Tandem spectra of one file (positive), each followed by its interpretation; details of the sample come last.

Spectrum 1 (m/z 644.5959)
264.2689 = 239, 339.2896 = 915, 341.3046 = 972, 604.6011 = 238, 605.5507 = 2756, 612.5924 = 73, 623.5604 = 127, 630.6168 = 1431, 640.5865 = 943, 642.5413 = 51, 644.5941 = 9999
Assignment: Best ion formula, uncertain: C40H79NNaO3+. Observed at 8.4 min.

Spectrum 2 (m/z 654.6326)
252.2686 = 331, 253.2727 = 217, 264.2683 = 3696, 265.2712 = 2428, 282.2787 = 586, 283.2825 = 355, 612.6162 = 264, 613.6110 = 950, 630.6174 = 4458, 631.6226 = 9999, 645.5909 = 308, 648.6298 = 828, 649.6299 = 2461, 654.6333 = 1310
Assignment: Likely inorganic or metal-containing ion. Observed at 8.4 min.

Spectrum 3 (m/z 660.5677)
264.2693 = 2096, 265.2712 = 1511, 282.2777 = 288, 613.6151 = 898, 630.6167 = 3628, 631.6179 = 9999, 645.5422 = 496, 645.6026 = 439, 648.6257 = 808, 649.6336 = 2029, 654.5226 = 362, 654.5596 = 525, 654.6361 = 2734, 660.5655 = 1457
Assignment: Likely inorganic or metal-containing ion. Observed at 8.5 min.

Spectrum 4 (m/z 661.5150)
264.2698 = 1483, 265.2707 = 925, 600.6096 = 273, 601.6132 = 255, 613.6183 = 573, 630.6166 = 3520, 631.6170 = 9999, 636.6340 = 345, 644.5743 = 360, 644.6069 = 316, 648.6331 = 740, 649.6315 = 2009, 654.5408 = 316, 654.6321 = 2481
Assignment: Best ion formula, uncertain: C39H74KO5+. This ion alone may not settle the call. Some main peaks are unassigned, so the spectrum may be mixed. Observed at 8.5 min.

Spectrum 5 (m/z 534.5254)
252.2705 = 552, 264.2682 = 4628 C18H34N+, 282.2794 = 691 C18H36NO+, 294.2801 = 299 C19H36NO+, 363.1761 = 238, 419.2204 = 143, 475.3028 = 270, 478.3887 = 4013, 492.3310 = 138, 492.4026 = 1149, 504.5007 = 120, 504.5208 = 121, 516.5150 = 1313 C35H66NO+ (loss of H2O), 534.5242 = 9999 precursor
Assignment: The ion is C35H68NO2+. Likely class: Sphingolipids. A better scan would help confirm this. Observed at 8.5 min.

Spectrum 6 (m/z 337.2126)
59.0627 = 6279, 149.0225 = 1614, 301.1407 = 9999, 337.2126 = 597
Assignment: Likely metal adduct ion. Observed at 8.6 min.

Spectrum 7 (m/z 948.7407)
184.0730 = 1318 C5H15NO4P+, 568.5690 = 256 C36H74NO3+, 605.3177 = 304, 605.4152 = 314 C32H62O8P+, 651.5336 = 2163, 695.4993 = 103 C40H72O7P+, 836.5515 = 2546, 948.7448 = 9999 precursor
Assignment: Best ion formula, uncertain: C56H103NO8P+. A better scan would help confirm this. Observed at 8.6 min.

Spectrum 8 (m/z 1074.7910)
124.9992 = 55 C2H6O4P+, 184.0722 = 1330 C5H15NO4P+, 764.5533 = 68, 937.6595 = 61, 974.7637 = 323 C65H100NO5+, 996.7455 = 423 C60H103NO8P+ (loss of C6H6), 1032.8160 = 69, 1045.7441 = 91, 1071.3578 = 628, 1074.7870 = 9999 precursor
Assignment: Tentatively the lipid PC 58:12 (C66H108NO8P, [M+H]+). This ion alone may not settle the call. Observed at 8.7 min.

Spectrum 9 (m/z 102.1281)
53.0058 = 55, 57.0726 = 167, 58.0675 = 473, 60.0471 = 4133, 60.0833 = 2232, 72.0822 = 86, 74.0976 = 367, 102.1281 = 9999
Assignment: Best ion formula, uncertain: C6H16N+. Observed at 8.8 min.

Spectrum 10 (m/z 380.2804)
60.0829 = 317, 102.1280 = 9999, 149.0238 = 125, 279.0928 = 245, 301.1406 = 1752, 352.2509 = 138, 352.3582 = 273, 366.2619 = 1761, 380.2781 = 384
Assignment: Ranked ion formulas (unconfirmed): C22H38NO4+ (score 0.75, explains 60%). If right, neutral C22H37NO4, [M+H]+. If C22H38NO4+: main product ions: 366.2619 C21H36NO4+, 102.1280 C6H16N+. Observed at 8.8 min.

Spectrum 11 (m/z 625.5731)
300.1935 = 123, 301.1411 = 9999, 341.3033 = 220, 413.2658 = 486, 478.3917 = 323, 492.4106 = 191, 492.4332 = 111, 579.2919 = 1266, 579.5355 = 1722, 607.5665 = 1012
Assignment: The ion is C39H77O5+. Observed at 8.8 min.

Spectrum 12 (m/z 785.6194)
59.0623 = 568, 184.0722 = 536, 197.0795 = 904, 341.3046 = 685 C21H41O3+, 607.5668 = 9999, 642.6055 = 1000, 726.6781 = 475, 727.4746 = 347, 727.5686 = 2350, 727.6310 = 391, 744.4684 = 726, 744.5892 = 4199 C42H83NO7P+ (loss of C2H3N), 744.6688 = 390, 744.6990 = 695
Assignment: Best ion formula, uncertain: C44H86N2O7P+. A better scan would help confirm this. Observed at 8.8 min.

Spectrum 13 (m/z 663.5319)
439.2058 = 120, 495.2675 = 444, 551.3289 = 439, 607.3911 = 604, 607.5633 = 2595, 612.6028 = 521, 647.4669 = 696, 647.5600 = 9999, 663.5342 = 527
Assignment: Best ion formula, uncertain: C39H76KO5+. This ion alone may not settle the call. Some main peaks are unassigned, so the spectrum may be mixed. Observed at 8.9 min.

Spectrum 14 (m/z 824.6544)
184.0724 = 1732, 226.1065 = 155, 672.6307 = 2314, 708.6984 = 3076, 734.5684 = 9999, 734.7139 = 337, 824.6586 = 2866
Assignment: Best ion formula, uncertain: C48H91NO7P+. Some main peaks are unassigned, so the spectrum may be mixed. Observed at 8.9 min.

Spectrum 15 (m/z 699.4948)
149.0232 = 271, 301.1400 = 3393, 357.2831 = 285, 375.2926 = 276, 391.2814 = 985 C22H40NaO4+, 413.2658 = 9999 C19H42O7P+, 429.3042 = 732, 478.3885 = 2348, 492.4086 = 873, 579.5352 = 684 C35H72NaO4+, 601.5208 = 464, 691.4187 = 1889, 691.6251 = 280, 699.4899 = 4143 precursor
Assignment: Best ion formula, uncertain: C37H73NaO8P+. Observed at 9.0 min.

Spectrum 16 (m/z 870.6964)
184.0724 = 2563 C5H15NO4P+, 413.2684 = 621, 478.3873 = 159, 579.5277 = 183, 603.5433 = 138, 691.4097 = 143, 699.4950 = 672 C39H72O8P+, 699.5980 = 2079, 709.3776 = 1293, 750.3999 = 303, 750.5579 = 1504, 788.4873 = 139, 788.6151 = 9999 C44H87NO8P+ (loss of C6H10), 788.7236 = 223
Assignment: Likely the lipid PC 42:2 (C50H96NO8P, [M+H]+). Observed at 9.0 min.

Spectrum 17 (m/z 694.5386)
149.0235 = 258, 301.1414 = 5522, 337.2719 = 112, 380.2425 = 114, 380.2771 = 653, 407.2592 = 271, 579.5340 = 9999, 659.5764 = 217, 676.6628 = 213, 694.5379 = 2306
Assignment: The ion is C37H77NO8P+. Observed at 9.0 min.

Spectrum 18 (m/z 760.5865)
184.0722 = 2661 C9H12O4+•, 301.1413 = 840 C11H26O7P+, 380.2794 = 158, 407.2608 = 80, 579.5343 = 5341 C37H71O4+, 613.8906 = 85, 659.6038 = 113, 694.5428 = 929, 694.6693 = 71, 698.5017 = 68, 757.5519 = 504, 757.6446 = 2221, 758.0612 = 196, 760.5862 = 9999 precursor
Assignment: Best ion formula, uncertain: C42H83NO8P+. Observed at 9.0 min.

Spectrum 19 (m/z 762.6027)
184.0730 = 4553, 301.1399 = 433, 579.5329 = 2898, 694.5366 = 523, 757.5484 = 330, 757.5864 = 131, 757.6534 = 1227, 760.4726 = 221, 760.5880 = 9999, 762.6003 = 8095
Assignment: The ion is C42H85NO8P+. Observed at 9.0 min.

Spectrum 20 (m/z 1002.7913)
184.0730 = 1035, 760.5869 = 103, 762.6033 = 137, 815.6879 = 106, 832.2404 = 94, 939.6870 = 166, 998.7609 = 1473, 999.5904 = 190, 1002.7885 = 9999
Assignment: Best ion formula, uncertain: C60H109NO8P+. A better scan would help confirm this. Observed at 9.0 min.

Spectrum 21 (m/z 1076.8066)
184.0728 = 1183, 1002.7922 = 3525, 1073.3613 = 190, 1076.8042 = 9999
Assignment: Best ion formula, uncertain: C66H111NO8P+. Observed at 9.0 min.

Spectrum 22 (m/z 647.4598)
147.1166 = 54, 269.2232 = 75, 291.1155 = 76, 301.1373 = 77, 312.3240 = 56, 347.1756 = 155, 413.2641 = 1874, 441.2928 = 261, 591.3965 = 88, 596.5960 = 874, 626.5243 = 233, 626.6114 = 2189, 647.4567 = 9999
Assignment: Best ion formula, uncertain: C42H64O3P+. The call may need more than this one scan. Observed at 9.0 min.

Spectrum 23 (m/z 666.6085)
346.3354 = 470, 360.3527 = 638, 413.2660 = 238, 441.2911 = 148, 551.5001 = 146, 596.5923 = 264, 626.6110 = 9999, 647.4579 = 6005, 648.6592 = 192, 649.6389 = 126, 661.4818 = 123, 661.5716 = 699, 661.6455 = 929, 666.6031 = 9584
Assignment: Likely inorganic or metal-containing ion. Observed at 9.0 min.

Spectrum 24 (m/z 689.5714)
383.3152 = 1224, 384.3291 = 242, 411.3467 = 1993, 439.3769 = 2243, 464.3811 = 138, 467.4101 = 4235 C29H55O4+, 495.4377 = 831 C29H60NaO4+, 523.4722 = 1435, 551.5016 = 724, 657.6177 = 149, 684.5094 = 198, 684.5472 = 149, 684.6102 = 9999, 689.5693 = 6747 precursor
Assignment: Best ion formula, uncertain: C41H78NaO6+. Observed at 9.1 min.

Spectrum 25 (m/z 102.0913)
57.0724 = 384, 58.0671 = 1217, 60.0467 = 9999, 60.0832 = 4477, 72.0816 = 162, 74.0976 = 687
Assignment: Best ion formula, uncertain: C5H12NO+. Observed at 9.1 min.

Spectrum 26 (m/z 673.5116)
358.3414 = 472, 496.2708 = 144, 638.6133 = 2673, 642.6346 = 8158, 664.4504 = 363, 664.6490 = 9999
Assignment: Likely inorganic or metal-containing ion. Observed at 9.2 min.

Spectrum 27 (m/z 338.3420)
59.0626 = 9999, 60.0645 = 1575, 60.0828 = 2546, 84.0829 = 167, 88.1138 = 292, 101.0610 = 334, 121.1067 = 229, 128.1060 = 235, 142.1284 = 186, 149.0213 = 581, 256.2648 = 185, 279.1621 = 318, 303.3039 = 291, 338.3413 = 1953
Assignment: Best ion formula, uncertain: C22H44NO+. The call may need more than this one scan. Some main peaks are unassigned, so the spectrum may be mixed. Observed at 9.3 min.

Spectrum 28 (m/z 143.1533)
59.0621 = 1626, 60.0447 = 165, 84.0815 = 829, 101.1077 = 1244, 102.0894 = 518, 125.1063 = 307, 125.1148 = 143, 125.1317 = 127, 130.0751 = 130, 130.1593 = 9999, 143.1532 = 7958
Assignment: By mass alone: 101.1077 C5H13N2+, 84.0815 C5H10N+. Observed at 9.3 min.

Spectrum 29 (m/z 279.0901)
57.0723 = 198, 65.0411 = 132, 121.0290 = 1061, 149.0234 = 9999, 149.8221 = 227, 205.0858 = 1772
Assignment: Ranked ion formulas (unconfirmed): C14H16ClN2O2+ (score 0.43, explains 81%). Observed at 9.4 min.

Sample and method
Species: Mus musculus
Sample: time: 1 year old; material: retinal tissue; genotype: Abca1/Abcg1 double knockout, cone specific
Data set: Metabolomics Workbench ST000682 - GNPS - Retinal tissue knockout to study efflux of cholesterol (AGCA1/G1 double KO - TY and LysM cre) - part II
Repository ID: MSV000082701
